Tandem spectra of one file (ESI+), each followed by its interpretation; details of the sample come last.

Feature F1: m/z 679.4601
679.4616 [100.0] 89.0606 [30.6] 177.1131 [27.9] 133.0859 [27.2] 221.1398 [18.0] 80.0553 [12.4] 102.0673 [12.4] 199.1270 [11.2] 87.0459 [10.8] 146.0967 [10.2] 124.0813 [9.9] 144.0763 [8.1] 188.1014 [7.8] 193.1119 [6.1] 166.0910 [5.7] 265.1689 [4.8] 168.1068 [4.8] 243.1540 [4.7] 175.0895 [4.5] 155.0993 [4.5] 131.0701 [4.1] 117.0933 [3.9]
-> Ion formula probably C33H68NaO12+. Another ion of the same compound would help confirm this. Retention 5.3 min.

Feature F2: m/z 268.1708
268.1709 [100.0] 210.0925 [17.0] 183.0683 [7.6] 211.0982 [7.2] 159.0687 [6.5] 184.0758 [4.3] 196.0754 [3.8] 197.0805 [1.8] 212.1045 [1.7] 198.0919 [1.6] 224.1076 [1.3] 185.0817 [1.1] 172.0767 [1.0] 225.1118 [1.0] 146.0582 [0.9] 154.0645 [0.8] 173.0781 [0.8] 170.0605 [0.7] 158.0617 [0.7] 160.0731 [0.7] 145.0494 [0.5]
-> C18H22NO+; most likely C18H21NO as [M+H]+. No structure assigned. Retention 5.2 min.
Annotated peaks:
- 158.0617 C10H8NO+
- 159.0687 C10H9NO+•
- 170.0605 C11H8NO+ loss of C7H14
- 172.0767 C11H10NO+ loss of C7H12
- 183.0683 C12H9NO+•
- 184.0758 C12H10NO+ loss of C6H12
- 196.0754 C13H10NO+ loss of C5H12
- 198.0919 C13H12NO+ loss of C5H10
- 210.0925 C14H12NO+ loss of C4H10
- 224.1076 C15H14NO+ loss of C3H8
- 268.1709 C18H22NO+ (precursor)
Possible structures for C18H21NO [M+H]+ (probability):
- 11% CCCCCC=CC=Cc1cc(=O)c2ccccc2[nH]1 (in silico)
- 5% CCCCC=C1CC1c1[nH]c2ccccc2c(=O)c1C
- 84% something else

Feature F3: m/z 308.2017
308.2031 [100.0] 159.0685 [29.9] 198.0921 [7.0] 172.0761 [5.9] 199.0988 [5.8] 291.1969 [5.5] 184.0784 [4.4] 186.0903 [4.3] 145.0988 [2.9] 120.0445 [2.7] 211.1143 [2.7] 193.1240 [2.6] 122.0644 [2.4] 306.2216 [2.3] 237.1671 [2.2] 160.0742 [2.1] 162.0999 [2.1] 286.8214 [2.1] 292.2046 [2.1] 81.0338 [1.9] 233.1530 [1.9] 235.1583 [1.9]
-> Ion formula probably C21H26NO+. A better scan would help confirm this. Retention 5.2 min.
Annotated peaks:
- 81.0338 C5H5O+
- 120.0445 C7H6NO+
- 159.0685 C10H9NO+•
- 172.0761 C11H10NO+
- 198.0921 C13H12NO+
- 199.0988 C13H13NO+•
- 308.2031 C21H26NO+ (precursor)

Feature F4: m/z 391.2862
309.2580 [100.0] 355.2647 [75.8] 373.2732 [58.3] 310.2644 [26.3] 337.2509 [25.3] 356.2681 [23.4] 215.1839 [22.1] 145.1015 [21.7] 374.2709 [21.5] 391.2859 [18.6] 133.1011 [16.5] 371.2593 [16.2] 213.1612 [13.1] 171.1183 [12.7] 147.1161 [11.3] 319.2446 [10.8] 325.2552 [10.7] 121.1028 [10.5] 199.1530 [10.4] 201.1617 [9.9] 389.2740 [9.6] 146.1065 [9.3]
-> Tentatively 12-Ketolithocholic acid, CC(CCC(=O)O)C1CCC2C3CCC4CC(O)CCC4(C)C3CC(=O)C12C (C24H38O4, [M+H]+). Class: Steroids and steroid derivatives. Retention 5.0 min.
Annotated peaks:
- 145.1015 C11H13+
- 171.1183 C13H15+
- 309.2580 C23H33+ loss of CH6O4
- 319.2446 C24H31+ loss of H8O4
- 325.2552 C23H33O+ loss of CH6O3
- 355.2647 C24H35O2+ loss of 2 H2O
- 373.2732 C24H37O3+ loss of H2O
- 391.2859 C24H39O4+ (precursor)
Possible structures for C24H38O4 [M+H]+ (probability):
- 57% 12-Ketolithocholic acid, CC(CCC(=O)O)C1CCC2C3CCC4CC(O)CCC4(C)C3CC(=O)C12C
- 7% CC(CCC(=O)O)C1CCC2C3CCC4CCCCC4(C)C3C(=O)C(O)C12C
- 4% 3beta-Hydroxy-11-oxo-5beta-cholan-24-oic Acid, CC(CCC(=O)O)C1CCC2C3CCC4CC(O)CCC4(C)C3C(=O)CC12C
- 4% 3a,7k-chenodeoxy-cholic-acid, CC(CCC(=O)O)C1CCC2C3C(=O)CC4CC(O)CCC4(C)C3CCC12C
- 4% 7beta-Hydroxy-12-oxo-5beta-cholan-24-oic Acid, CC(CCC(=O)O)C1CCC2C3C(O)CC4CCCCC4(C)C3CC(=O)C12C
- 24% something else

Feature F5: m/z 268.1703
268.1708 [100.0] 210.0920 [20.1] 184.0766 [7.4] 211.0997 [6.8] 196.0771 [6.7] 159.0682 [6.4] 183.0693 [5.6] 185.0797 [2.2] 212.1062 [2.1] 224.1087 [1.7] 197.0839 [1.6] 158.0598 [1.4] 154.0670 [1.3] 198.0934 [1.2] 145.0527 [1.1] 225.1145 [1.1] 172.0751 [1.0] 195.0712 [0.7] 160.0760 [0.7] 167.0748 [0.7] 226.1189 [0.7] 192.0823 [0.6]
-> Tentative formulas, best first: C18H22NO+ (score 0.89, explains 79%). If right, neutral C18H21NO, [M+H]+. If C18H22NO+: assigned ions: 224.1087 C15H14NO+, 210.0920 C14H12NO+, 198.0934 C13H12NO+, 196.0771 C13H10NO+, 184.0766 C12H10NO+, 158.0598 C10H8NO+. Retention 5.1 min.

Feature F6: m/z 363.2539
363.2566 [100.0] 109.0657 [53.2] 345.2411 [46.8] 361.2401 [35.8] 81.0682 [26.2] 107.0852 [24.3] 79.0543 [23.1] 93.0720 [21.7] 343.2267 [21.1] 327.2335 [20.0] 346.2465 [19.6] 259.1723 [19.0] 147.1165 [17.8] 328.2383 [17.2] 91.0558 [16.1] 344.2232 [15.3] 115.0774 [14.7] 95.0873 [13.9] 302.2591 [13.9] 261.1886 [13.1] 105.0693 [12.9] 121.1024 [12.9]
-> Composition C22H35O4+; not identified further. A better scan would help confirm this. Retention 5.2 min.

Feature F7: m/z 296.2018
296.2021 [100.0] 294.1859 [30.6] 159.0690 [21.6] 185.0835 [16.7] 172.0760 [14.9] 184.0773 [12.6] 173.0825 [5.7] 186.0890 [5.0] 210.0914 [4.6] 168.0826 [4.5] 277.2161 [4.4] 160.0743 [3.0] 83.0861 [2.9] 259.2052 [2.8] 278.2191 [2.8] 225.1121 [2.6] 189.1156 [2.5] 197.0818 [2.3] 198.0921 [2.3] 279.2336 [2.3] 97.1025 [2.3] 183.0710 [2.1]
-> Composition C20H26NO+; not identified further. Retention 5.2 min.
Annotated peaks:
- 83.0861 C6H11+
- 97.1025 C7H13+
- 159.0690 C10H9NO+•
- 168.0826 C12H10N+
- 172.0760 C11H10NO+
- 184.0773 C12H10NO+
- 185.0835 C12H11NO+•
- 198.0921 C13H12NO+ loss of C7H14
- 210.0914 C14H12NO+ loss of C6H14
- 296.2021 C20H26NO+ (precursor)

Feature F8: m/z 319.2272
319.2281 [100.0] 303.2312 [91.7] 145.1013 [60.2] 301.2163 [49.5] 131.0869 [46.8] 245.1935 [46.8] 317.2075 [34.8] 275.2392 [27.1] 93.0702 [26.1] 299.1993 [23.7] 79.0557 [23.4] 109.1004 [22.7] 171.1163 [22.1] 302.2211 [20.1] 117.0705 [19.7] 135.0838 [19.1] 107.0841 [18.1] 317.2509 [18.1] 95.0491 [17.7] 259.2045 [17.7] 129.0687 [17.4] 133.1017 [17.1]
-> Composition C20H31O3+; not identified further. A better scan would help confirm this. Retention 5.2 min.

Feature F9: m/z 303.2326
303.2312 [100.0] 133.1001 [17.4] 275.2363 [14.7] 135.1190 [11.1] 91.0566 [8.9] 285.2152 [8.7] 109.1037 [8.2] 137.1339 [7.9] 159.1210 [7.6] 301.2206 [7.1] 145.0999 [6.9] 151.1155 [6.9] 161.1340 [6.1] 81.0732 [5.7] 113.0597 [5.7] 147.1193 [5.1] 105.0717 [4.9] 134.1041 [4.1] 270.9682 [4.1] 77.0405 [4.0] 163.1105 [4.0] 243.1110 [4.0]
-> Composition C20H31O2+; not identified further. A better scan would help confirm this. Retention 5.0 min.

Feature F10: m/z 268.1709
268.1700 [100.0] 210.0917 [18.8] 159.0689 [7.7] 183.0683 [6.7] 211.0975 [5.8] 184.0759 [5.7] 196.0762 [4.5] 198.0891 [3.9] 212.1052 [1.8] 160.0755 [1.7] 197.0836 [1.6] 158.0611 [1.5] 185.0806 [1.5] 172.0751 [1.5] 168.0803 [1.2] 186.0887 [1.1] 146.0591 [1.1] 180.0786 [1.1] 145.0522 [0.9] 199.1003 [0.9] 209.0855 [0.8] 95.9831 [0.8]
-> Tentative formulas, best first: C18H22NO+ (score 0.62, explains 63%). If right, neutral C18H21NO, [M+H]+. If C18H22NO+: fragments: 210.0917 C14H12NO+, 196.0762 C13H10NO+, 184.0759 C12H10NO+, 160.0755 C10H10NO+, 158.0611 C10H8NO+. Retention 5.2 min.

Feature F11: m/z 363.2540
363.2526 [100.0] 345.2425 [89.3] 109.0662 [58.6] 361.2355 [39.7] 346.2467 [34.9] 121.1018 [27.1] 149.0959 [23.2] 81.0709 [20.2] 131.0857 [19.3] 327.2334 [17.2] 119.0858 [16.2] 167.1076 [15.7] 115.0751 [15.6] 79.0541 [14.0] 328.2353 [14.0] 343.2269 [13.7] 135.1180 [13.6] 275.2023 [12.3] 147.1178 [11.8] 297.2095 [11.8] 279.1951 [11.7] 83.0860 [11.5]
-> C22H35O4+; most likely C22H34O4 as [M+H]+. No structure assigned. Retention 5.2 min.
Annotated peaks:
- 79.0541 C6H7+
- 81.0709 C6H9+
- 83.0860 C6H11+
- 109.0662 C7H9O+
- 115.0751 C6H11O2+
- 119.0858 C9H11+
- 121.1018 C9H13+
- 131.0857 C10H11+
- 135.1180 C10H15+
- 147.1178 C11H15+
- 149.0959 C10H13O+
- 167.1076 C10H15O2+
- 275.2023 C18H27O2+ loss of C4H8O2
- 279.1951 C17H27O3+ loss of C5H8O
- 327.2334 C22H31O2+ loss of 2 H2O
- 345.2425 C22H33O3+ loss of H2O
- 363.2526 C22H35O4+ (precursor)

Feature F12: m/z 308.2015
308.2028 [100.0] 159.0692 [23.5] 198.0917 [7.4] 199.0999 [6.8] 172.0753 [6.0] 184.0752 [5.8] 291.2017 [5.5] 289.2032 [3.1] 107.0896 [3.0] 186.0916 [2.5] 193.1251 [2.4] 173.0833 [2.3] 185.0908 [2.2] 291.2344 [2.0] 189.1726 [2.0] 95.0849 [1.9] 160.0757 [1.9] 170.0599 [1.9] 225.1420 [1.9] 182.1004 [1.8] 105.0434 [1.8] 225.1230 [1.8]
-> Ion formula probably C21H26NO+. Retention 5.2 min.
Annotated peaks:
- 159.0692 C10H9NO+•
- 160.0757 C10H10NO+
- 170.0599 C11H8NO+
- 186.0916 C12H12NO+
- 198.0917 C13H12NO+
- 199.0999 C13H13NO+•
- 308.2028 C21H26NO+ (precursor)

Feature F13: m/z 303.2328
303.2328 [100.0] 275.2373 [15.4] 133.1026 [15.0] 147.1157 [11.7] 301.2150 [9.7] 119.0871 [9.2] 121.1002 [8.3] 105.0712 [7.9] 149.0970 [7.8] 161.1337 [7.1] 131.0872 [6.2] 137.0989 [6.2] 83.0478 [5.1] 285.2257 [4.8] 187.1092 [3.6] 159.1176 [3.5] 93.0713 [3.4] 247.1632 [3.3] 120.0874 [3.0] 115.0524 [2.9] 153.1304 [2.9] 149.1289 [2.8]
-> Small ions: 161.1337 C12H17+, 159.1176 C12H15+, 119.0871 C9H11+, 105.0712 C8H9+, 93.0713 C7H9+. Retention 5.0 min.

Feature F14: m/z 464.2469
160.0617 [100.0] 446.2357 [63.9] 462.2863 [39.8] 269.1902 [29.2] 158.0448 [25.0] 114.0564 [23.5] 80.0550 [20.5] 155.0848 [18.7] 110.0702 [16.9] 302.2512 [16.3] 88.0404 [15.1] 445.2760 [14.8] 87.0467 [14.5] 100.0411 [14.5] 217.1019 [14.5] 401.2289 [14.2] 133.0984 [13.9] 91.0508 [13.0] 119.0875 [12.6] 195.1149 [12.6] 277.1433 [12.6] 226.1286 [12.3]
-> Ion formula probably C21H38NO10+. A better scan would help confirm this. Retention 5.0 min.

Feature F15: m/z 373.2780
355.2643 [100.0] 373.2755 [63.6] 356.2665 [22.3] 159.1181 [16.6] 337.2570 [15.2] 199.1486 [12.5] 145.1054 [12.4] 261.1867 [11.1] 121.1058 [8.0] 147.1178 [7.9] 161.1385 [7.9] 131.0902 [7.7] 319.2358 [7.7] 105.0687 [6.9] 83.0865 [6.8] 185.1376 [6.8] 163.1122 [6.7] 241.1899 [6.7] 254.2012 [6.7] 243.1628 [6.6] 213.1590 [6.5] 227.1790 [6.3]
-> Mass differences fit 2 H2O to 337.2570. Small ions: 159.1181 C12H15+, 147.1178 C11H15+, 83.0865 C6H11+. Retention 5.2 min.

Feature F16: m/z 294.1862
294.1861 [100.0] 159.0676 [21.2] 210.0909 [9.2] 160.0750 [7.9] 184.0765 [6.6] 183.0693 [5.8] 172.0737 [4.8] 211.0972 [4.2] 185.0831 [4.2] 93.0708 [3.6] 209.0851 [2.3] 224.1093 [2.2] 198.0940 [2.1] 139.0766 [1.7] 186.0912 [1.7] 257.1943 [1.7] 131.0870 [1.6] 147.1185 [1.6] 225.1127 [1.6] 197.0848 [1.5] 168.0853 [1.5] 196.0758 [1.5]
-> Small ions: 147.1185 C11H15+, 131.0870 C10H11+, 93.0708 C7H9+. Retention 5.2 min.

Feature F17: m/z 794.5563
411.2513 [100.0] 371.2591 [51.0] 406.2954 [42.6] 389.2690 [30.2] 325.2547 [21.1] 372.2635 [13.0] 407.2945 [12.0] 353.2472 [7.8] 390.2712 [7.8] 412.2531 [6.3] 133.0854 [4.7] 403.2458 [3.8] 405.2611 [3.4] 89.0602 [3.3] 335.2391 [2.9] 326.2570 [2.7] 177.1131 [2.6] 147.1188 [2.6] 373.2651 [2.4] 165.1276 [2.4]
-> Composition C48H76NO8+; not identified further. Another ion of the same compound would help confirm this. Retention 5.1 min.
Annotated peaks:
- 325.2547 C23H33O+
- 353.2472 C24H33O2+
- 371.2591 C24H35O3+
- 389.2690 C24H37O4+
- 406.2954 C24H40NO4+
- 407.2945 C28H39O2+

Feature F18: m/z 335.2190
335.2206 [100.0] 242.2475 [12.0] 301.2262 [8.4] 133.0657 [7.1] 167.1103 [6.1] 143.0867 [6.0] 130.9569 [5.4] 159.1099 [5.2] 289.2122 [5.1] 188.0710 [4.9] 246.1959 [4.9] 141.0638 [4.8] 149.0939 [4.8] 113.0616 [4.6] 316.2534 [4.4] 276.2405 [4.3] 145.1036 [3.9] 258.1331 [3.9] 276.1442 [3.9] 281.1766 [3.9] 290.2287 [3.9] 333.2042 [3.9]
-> Ion formula probably C18H32NaO4+. A better scan would help confirm this. Retention 5.0 min.

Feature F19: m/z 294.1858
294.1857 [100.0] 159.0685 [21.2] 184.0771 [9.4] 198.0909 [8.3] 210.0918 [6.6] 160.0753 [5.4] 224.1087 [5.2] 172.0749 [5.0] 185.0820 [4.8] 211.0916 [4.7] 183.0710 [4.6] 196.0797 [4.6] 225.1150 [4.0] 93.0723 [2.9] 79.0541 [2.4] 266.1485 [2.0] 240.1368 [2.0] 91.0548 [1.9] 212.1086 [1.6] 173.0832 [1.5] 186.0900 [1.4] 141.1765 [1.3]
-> Small ions: 91.0548 C7H7+, 79.0541 C6H7+. Retention 5.2 min.

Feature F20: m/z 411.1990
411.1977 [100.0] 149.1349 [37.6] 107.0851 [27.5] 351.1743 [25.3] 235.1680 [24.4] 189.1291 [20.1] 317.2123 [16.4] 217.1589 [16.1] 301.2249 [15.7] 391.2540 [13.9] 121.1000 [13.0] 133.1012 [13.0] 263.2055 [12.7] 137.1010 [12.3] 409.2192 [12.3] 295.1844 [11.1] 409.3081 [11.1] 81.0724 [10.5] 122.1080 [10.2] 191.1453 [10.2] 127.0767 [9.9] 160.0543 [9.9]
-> Mass differences fit C6H8O6 to 235.1680. Small ions: 127.0767 C7H11O2+. Retention 5.2 min.

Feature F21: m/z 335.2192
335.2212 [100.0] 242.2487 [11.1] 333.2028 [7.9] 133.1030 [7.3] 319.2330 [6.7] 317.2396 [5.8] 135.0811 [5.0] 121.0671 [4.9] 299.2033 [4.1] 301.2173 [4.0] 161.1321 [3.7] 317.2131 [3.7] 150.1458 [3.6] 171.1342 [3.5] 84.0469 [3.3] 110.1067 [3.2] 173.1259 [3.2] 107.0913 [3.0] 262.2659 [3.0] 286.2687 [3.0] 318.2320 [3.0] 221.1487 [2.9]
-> Ion formula probably C20H31O4+. A better scan would help confirm this. Retention 5.2 min.

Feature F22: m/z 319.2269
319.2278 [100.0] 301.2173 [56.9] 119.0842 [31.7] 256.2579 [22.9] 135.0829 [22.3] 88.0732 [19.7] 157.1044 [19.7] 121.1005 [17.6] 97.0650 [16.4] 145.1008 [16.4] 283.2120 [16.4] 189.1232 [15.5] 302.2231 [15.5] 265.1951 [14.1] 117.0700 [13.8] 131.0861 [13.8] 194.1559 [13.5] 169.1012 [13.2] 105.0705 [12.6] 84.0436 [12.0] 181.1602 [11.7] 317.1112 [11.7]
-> Composition C20H31O3+; not identified further. Retention 5.2 min.

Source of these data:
Organism or sample type: Homo sapiens
Mass spectrometer: maXis
Study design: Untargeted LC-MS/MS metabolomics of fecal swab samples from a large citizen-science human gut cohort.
Clinical group: unhealthy (not otherwise specified)
Material: feces
Extract: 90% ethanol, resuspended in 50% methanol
Dataset: AmericanGut3K dataset
